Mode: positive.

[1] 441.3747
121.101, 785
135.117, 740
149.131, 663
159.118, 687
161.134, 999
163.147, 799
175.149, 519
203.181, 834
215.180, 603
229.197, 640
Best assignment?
The ion is C30H49O2+. tR 10.5 min.

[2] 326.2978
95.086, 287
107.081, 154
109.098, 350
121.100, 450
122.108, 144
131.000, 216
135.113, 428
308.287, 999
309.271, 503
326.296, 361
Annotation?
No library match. Formula: undetermined. Mass differences fit NH3 to 309.271, H2O to 308.287. Fragments with one fitting formula: 95.086 C7H11+. tR 11.0 min.

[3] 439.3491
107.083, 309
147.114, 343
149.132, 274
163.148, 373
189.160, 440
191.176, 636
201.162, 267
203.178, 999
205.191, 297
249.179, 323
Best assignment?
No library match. Formula: undetermined. Fragments with one fitting formula: 163.148 C12H19+, 149.132 C11H17+. tR 11.4 min.

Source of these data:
Species: Homo sapiens
Instrument: maXis
Preparation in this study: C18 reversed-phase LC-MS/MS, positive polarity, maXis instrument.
Run details: material: stool; clinical group: inflammatory bowel disease; method: C18 LC-MS/MS, positive mode, maXis
Study: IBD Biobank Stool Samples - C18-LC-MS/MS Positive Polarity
Keywords: Human, IBD, Stool
